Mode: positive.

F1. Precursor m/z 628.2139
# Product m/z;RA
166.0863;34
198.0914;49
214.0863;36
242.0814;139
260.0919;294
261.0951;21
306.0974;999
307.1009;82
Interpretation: Best ion formula, uncertain: C30H34N3O12+. Another ion of the same compound would help confirm this. (p = 0.72). Retention time: 4.3 min.

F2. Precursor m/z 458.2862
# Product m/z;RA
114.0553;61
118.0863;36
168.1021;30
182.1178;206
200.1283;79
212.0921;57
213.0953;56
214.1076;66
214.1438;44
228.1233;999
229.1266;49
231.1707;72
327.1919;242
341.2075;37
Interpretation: C22H40N3O7+; most likely C22H39N3O7 as [M+H]+. No structure assigned. Likely class: Carboxylic acids and derivatives. (p = 0.88). Retention time: 4.3 min.

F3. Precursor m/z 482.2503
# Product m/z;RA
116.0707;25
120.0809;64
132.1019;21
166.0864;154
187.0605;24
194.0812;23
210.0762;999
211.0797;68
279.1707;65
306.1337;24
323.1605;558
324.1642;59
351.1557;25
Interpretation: Best ion formula, uncertain: C23H36N3O8+. Another ion of the same compound would help confirm this. (p = 0.63). Retention time: 4.4 min.

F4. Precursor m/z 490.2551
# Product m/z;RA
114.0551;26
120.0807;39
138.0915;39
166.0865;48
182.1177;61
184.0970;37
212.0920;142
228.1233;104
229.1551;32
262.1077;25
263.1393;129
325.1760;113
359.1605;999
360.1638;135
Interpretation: C25H36N3O7+; most likely C25H35N3O7 as [M+H]+. No structure assigned. (p = 0.89). Retention time: 4.4 min.

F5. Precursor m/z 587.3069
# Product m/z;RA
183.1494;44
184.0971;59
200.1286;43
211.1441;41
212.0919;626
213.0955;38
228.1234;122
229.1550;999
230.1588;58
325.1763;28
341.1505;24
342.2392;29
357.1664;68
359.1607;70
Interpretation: Candidate ion formulas, none certain: C30H43N4O8+ 0.19. Retention time: 4.6 min.

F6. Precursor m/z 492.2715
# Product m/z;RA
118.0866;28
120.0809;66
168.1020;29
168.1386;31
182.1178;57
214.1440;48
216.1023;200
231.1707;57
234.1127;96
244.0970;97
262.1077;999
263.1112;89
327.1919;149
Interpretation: Candidate ion formulas, none certain: C25H38N3O7+ 0.12. Retention time: 4.8 min.

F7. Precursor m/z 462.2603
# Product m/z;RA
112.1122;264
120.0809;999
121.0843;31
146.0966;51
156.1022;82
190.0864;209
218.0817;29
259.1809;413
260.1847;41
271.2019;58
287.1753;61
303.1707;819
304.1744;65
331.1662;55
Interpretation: Losses from the precursor: C8H13NO5 to 259.1809. C24H36N3O6+; most likely C24H35N3O6 as [M+H]+. No structure assigned. (p = 0.87). Retention time: 5.0 min.

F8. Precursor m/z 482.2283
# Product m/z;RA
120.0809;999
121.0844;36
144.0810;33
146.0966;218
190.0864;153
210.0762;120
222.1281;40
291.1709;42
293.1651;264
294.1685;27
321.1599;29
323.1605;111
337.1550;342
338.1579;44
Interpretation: C26H32N3O6+; most likely C26H31N3O6 as [M+H]+. No structure assigned. (p = 0.87). Retention time: 5.0 min.

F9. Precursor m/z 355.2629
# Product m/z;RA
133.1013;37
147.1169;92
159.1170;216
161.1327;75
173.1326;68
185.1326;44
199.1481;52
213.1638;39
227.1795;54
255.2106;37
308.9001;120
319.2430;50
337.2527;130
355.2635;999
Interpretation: Losses from the precursor: H2O to 337.2527, 2 H2O to 319.2430. C24H35O2+; most likely C24H38O4 as [M+H-2H2O]+. No structure assigned. Likely class: Steroids and steroid derivatives. (p = 0.79). Retention time: 5.5 min.

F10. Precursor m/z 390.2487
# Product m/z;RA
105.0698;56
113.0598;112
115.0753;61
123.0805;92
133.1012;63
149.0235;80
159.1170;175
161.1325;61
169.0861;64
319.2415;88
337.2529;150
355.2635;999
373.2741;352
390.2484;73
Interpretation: Best ion formula, uncertain: C19H36NO7+. This scan alone may not settle the call. Some main peaks are unassigned, so the spectrum may be mixed. Retention time: 6.1 min.

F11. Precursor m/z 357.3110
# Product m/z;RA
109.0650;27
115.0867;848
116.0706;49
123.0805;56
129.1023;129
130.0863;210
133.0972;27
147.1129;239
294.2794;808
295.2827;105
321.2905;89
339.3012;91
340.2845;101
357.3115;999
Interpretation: Losses from the precursor: NH3 to 340.2845, H2O to 339.3012, 2 H2O to 321.2905. Tentatively Lys-C14:0, CCCCCCCCCCCCCC(=O)NC(CCCCN)C(=O)O or a related isomer (C20H40N2O3, [M+H]+). Likely class: Carboxylic acids and derivatives. (p = 0.58). Retention time: 6.3 min.

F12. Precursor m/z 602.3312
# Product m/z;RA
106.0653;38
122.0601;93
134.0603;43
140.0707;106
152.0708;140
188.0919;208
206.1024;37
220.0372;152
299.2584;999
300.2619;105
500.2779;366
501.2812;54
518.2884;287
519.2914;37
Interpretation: Fragments with one fitting formula: 152.0708 C8H10NO2+, 140.0707 C7H10NO2+, 122.0601 C7H8NO+. Candidate ion formulas, none certain: C26H53NO12P+ 0.22. Retention time: 6.7 min.

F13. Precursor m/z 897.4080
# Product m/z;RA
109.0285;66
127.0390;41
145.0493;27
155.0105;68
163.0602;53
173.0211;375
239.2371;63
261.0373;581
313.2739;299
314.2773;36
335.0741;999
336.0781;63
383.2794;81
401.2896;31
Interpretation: Best ion formula, uncertain: C37H70O22P+. (p = 0.61). Retention time: 6.9 min.
Chance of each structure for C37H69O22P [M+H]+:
  LPIM2(16:0/0:0), CCCCCCCCCCCCCCCC(=O)OCC(O)COP(=O)(O)OC1C(OC2OC(CO)C(O)C(O)C2O)C(O)C(O)C(O)C1OC1OC(CO)C(O)C(O)C1O: 37%
  something else: 63%

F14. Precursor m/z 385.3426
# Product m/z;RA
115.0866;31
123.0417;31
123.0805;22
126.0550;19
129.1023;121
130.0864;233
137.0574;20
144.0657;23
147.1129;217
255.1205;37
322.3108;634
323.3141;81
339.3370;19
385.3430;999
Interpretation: C22H45N2O3+; most likely C22H44N2O3 as [M+H]+. No structure assigned. Likely class: Carboxylic acids and derivatives. (p = 0.98). Retention time: 7.0 min.
Chance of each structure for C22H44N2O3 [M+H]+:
  2-amino-6-(hexadecanoylamino)hexanoic acid, CCCCCCCCCCCCCCCC(=O)NCCCCC(N)C(=O)O: 9%
  Lys-C16:0, CCCCCCCCCCCCCCCC(=O)NC(CCCCN)C(=O)O: 4%
  something else: 87%

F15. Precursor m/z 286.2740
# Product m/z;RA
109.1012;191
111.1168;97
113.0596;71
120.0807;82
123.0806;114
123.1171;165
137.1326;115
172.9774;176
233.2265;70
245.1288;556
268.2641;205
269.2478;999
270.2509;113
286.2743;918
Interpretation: Losses from the precursor: NH3 to 269.2478, H2O to 268.2641. A weak lead: NAE 15:0, C17H35NO2, [M+H]+. (p = 0.70). Retention time: 7.6 min.

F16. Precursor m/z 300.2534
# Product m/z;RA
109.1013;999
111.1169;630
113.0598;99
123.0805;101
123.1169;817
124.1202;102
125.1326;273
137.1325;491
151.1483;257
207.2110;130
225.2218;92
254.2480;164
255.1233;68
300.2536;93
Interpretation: Losses from the precursor: CH2O2 to 254.2480. Tentatively Gly-C15:0, CCCCCCCCCCCCCCC(=O)NCC(=O)O or a related isomer (C17H33NO3, [M+H]+). (p = 0.50). Retention time: 7.7 min.

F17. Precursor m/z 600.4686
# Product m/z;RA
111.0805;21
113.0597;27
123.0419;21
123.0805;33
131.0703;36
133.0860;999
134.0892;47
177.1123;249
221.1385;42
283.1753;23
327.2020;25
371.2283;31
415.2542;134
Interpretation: [M+NH4]+ of C30H62O10; probably Polidocanol, CCCCCCCCCCCCOCCOCCOCCOCCOCCOCCOCCOCCOCCO or a near isomer. Likely class: Organooxygen compounds. (p = 0.76). Retention time: 7.8 min.
Chance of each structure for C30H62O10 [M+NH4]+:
  Polidocanol, CCCCCCCCCCCCOCCOCCOCCOCCOCCOCCOCCOCCOCCO: 76%
  something else: 24%

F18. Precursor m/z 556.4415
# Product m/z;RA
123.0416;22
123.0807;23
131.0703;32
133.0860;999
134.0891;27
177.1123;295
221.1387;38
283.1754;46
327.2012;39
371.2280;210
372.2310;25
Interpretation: Tentatively Octaethylene glycol monododecyl ether, CCCCCCCCCCCCOCCOCCOCCOCCOCCOCCOCCOCCO or a related isomer (C28H58O9, [M+NH4]+). Likely class: Organooxygen compounds. (p = 0.68). Retention time: 7.8 min.
Chance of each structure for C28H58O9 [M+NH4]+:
  Octaethylene glycol monododecyl ether, CCCCCCCCCCCCOCCOCCOCCOCCOCCOCCOCCOCCO: 68%
  something else: 32%

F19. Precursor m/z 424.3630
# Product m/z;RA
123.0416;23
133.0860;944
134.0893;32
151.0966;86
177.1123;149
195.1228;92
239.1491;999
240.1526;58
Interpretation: [M+NH4]+ of C22H46O6; probably Laureth-5, CCCCCCCCCCCCOCCOCCOCCOCCOCCO or a near isomer. Likely class: Organooxygen compounds. (p = 0.79). Retention time: 7.8 min.
Chance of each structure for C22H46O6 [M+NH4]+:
  Laureth-5, CCCCCCCCCCCCOCCOCCOCCOCCOCCO: 44%
  CCCCCCCCCCC(C)OCCOCCOCCOCCOCCO: 17%
  CCCCCCCCCC(CC)OCCOCCOCCOCCOCCO: 4%
  CCCCCCCC(CCCC)OCCOCCOCCOCCOCCO: 3%
  something else: 32%

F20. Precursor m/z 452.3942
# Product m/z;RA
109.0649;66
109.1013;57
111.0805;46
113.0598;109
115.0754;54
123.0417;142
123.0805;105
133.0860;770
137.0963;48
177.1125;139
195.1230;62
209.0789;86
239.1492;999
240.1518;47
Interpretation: C24H54NO6+; most likely C24H50O6 as [M+NH4]+. No structure assigned. (p = 0.73). Retention time: 7.8 min.
Chance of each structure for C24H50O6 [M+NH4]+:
  CCCCCCCCCCCCCCOCCOCCOCCOCCOCCO: 30%
  CCCCCCCCCCCCC(C)OCCOCCOCCOCCOCCO (in silico): 5%
  something else: 65%

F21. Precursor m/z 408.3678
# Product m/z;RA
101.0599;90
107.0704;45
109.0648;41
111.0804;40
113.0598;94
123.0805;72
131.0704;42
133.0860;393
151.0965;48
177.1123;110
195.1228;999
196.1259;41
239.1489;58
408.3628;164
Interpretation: Tentatively 2-[2-[2-(2-tetradecoxyethoxy)ethoxy]ethoxy]ethanol, CCCCCCCCCCCCCCOCCOCCOCCOCCO or a related isomer (C22H46O5, [M+NH4]+). (p = 0.69). Retention time: 7.8 min.
Chance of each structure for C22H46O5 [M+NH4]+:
  2-[2-[2-(2-tetradecoxyethoxy)ethoxy]ethoxy]ethanol, CCCCCCCCCCCCCCOCCOCCOCCOCCO: 69%
  something else: 31%

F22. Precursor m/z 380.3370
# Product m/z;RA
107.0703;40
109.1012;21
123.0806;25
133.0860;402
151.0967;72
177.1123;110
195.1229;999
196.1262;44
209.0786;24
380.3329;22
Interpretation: Tentatively 3,6,9,12-Tetraoxatetracosan-1-ol, CCCCCCCCCCCCOCCOCCOCCOCCO or a related isomer (C20H42O5, [M+NH4]+). Likely class: Organooxygen compounds. (p = 0.56). Retention time: 7.8 min.
Chance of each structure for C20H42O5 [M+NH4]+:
  3,6,9,12-Tetraoxatetracosan-1-ol, CCCCCCCCCCCCOCCOCCOCCOCCO: 56%
  2-[2-[2-[2-(5-methylundecoxy)ethoxy]ethoxy]ethoxy]ethanol, CCCCCCC(C)CCCCOCCOCCOCCOCCO: 6%
  2-[2-[2-[2-(3-methylundecoxy)ethoxy]ethoxy]ethoxy]ethanol, CCCCCCCCC(C)CCOCCOCCOCCOCCO: 5%
  2-[2-[2-[2-(10-methylundecoxy)ethoxy]ethoxy]ethoxy]ethanol, CC(C)CCCCCCCCCOCCOCCOCCOCCO: 4%
  something else: 29%

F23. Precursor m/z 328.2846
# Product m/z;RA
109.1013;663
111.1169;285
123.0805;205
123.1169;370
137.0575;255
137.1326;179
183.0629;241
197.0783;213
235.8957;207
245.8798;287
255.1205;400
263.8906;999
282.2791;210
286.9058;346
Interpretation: Losses from the precursor: CH2O2 to 282.2791. Best ion formula, uncertain: C19H38NO3+. Some main peaks are unassigned, so the spectrum may be mixed. Retention time: 8.1 min.

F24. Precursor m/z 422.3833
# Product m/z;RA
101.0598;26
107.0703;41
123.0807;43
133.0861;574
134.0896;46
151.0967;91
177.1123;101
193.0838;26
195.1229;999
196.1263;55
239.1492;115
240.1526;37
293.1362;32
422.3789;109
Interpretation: C23H52NO5+; most likely C23H48O5 as [M+NH4]+. No structure assigned. Likely class: Organooxygen compounds. (p = 0.84). Retention time: 8.1 min.
Chance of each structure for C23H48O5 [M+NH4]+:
  2-[2-[2-(2-pentadecoxyethoxy)ethoxy]ethoxy]ethanol, CCCCCCCCCCCCCCCOCCOCCOCCOCCO: 48%
  something else: 52%

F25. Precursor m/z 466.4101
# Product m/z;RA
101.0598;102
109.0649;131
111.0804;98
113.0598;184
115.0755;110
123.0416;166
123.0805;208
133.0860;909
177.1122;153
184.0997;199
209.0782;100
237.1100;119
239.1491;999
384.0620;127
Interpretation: Best ion formula, uncertain: C25H56NO6+. (p = 0.57). Retention time: 8.1 min.
Chance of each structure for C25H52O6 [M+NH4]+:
  CCCCCCCCCCCCCCCOCCOCCOCCOCCOCCO: 22%
  CCCCCCCCCCCCCC(C)OCCOCCOCCOCCOCCO (in silico): 3%
  something else: 75%

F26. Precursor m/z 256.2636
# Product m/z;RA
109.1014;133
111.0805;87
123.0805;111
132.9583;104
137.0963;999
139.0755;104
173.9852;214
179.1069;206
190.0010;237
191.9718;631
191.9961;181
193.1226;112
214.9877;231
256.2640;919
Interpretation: Ion formula C16H34NO+; adduct and structure open. Possibly formed in the source. Retention time: 8.2 min.

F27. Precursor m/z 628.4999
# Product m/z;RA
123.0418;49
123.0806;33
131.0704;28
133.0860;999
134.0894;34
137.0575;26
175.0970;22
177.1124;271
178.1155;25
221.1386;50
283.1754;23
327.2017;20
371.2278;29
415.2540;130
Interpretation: Tentatively CCCCCCCCCCCCCCOCCOCCOCCOCCOCCOCCOCCOCCOCCO or a related isomer (C32H66O10, [M+NH4]+). Likely class: Organooxygen compounds. (p = 0.52). Retention time: 8.2 min.
Chance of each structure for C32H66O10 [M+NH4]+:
  CCCCCCCCCCCCCCOCCOCCOCCOCCOCCOCCOCCOCCOCCO: 52%
  something else: 48%

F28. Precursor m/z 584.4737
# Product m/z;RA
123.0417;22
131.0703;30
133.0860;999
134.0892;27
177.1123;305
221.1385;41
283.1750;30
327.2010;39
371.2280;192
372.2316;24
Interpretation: Best ion formula, uncertain: C30H66NO9+. Likely class: Organooxygen compounds. (p = 0.66). Retention time: 8.2 min.
Chance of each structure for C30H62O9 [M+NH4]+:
  CCCCCCCCCCCCCCOCCOCCOCCOCCOCCOCCOCCOCCO: 47%
  something else: 53%

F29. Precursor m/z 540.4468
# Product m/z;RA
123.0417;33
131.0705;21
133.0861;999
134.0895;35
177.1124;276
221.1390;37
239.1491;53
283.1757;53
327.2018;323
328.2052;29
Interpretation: Tentatively CCCCCCCCCCCCCCOCCOCCOCCOCCOCCOCCOCCO or a related isomer (C28H58O8, [M+NH4]+). Likely class: Organooxygen compounds. (p = 0.51). Retention time: 8.3 min.
Chance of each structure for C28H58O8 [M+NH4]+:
  CCCCCCCCCCCCCCOCCOCCOCCOCCOCCOCCOCCO: 51%
  CCCCCCCCCCCCC(C)OCCOCCOCCOCCOCCOCCOCCO (in silico): 3%
  something else: 46%

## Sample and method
Sample origin: Streptomyces sp. BK438
Acquired on: Q Exactive
Extract: methanol-water (1:1)
Strain: Streptomyces sp. BK438
Material: culture supernatant
Method: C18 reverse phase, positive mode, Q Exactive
Medium: R2A
Title: Populus trees 153 microbial isolates
Accession: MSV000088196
